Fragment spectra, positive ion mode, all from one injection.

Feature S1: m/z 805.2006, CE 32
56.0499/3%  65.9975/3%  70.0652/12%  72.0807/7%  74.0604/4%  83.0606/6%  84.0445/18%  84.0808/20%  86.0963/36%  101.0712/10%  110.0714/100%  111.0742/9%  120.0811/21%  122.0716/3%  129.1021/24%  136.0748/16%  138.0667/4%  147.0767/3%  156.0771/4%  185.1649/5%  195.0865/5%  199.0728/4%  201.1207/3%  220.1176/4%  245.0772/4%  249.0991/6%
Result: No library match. No formula scored well. By mass alone: 129.1021 C6H13N2O+, 120.0811 C8H10N+, 110.0714 C5H8N3+, 101.0712 C4H9N2O+, 86.0963 C5H12N+, 84.0808 C5H10N+, 84.0445 C4H6NO+, 83.0606 C4H7N2+, 72.0807 C4H10N+, 70.0652 C4H8N+. Possible markers: 120.0811 (phenylalanine immonium), 110.0714 (histidine immonium), 86.0963 (leucine or isoleucine immonium). The spectrum may be mixed. Eluted at 7.3 min.

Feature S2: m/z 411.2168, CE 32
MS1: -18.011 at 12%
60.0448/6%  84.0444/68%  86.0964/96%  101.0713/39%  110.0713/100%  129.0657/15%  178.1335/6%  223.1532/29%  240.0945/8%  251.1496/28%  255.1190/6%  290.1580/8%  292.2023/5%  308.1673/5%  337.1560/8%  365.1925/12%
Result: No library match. No formula scored well. By mass alone: 129.0657 C5H9N2O2+, 110.0713 C5H8N3+, 101.0713 C4H9N2O+, 86.0964 C5H12N+, 84.0444 C4H6NO+, 60.0448 C2H6NO+. Possible markers: 110.0713 (histidine immonium), 86.0964 (leucine or isoleucine immonium), 84.0444 (glutamate or glutamine fragment). Eluted at 7.3 min.

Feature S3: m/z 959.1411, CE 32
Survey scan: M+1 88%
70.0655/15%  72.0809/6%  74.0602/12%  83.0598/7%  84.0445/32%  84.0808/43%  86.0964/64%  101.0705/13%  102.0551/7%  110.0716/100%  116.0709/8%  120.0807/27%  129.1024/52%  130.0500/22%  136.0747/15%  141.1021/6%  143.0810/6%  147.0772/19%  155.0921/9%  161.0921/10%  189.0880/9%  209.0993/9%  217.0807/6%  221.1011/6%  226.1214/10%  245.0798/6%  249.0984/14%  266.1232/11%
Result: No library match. No formula scored well. By mass alone: 161.0921 C6H13N2O3+, 143.0810 C6H11N2O2+, 141.1021 C7H13N2O+, 130.0500 C5H8NO3+, 129.1024 C6H13N2O+, 120.0807 C8H10N+, 116.0709 C5H10NO2+, 110.0716 C5H8N3+, 102.0551 C4H8NO2+, 101.0705 C4H9N2O+, 86.0964 C5H12N+, 84.0808 C5H10N+, 84.0445 C4H6NO+, 74.0602 C3H8NO+, 72.0809 C4H10N+, 70.0655 C4H8N+. Possible markers: 120.0807 (phenylalanine immonium), 110.0716 (histidine immonium), 86.0964 (leucine or isoleucine immonium). Eluted at 7.4 min.

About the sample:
Mass spectrometer: Thermo Q Exactive HF-X Orbitrap
Run type: pooled QC
Run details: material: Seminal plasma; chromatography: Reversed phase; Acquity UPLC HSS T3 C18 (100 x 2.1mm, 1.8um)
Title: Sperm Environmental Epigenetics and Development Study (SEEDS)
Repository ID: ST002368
